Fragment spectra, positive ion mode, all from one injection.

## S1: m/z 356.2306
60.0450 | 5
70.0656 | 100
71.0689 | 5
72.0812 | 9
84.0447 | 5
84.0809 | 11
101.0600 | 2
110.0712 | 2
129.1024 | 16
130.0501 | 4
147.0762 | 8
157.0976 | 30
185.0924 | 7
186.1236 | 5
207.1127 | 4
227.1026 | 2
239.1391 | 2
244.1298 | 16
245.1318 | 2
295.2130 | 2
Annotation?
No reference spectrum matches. Formula: undetermined. By mass alone: 157.0976 C7H13N2O2+, 147.0762 C5H11N2O3+, 129.1024 C6H13N2O+, 84.0809 C5H10N+, 84.0447 C4H6NO+, 72.0812 C4H10N+, 70.0656 C4H8N+, 60.0450 C2H6NO+. Eluted at 0.3 min.

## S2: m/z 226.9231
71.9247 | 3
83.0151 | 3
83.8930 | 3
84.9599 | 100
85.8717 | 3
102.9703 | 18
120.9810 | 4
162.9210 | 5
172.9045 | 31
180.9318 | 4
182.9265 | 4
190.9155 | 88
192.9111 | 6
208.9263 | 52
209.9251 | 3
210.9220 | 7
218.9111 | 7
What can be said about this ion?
Reads as inorganic or metal-containing ion. Confidence 0.65. Eluted at 12.1 min.

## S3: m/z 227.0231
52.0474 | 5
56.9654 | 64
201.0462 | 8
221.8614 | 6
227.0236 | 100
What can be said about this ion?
Reads as inorganic or metal-containing ion. Confidence 0.65. Eluted at 1.5 min.

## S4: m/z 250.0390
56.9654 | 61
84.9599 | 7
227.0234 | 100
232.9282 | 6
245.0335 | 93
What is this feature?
Likely calcium adduct ion: CaC7H15N2O3Cl+. Confidence 0.58. Eluted at 1.5 min.

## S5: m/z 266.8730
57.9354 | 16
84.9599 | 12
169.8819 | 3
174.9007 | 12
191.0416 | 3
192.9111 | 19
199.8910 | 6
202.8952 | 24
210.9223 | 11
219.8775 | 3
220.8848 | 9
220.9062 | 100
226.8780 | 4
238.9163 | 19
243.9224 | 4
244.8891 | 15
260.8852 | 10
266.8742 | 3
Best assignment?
Reads as inorganic or metal-containing ion. Confidence 0.80. Eluted at 11.9 min.

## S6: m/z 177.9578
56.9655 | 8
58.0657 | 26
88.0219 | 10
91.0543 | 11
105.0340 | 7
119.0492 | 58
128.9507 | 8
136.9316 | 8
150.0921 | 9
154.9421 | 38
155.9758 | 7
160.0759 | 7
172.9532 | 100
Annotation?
Reads as inorganic or metal-containing ion. This scan alone may not settle the call. Confidence 0.78. Eluted at 0.8 min.

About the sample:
Sample origin: Homo sapiens
MS platform: Q Exactive
Preparation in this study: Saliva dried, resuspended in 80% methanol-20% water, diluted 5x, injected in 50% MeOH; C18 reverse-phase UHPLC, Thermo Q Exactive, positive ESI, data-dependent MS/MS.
Extract: 80% methanol
Time: 12:00 h
Material: saliva
Data set: SEED - Saliva Dataset
Accession: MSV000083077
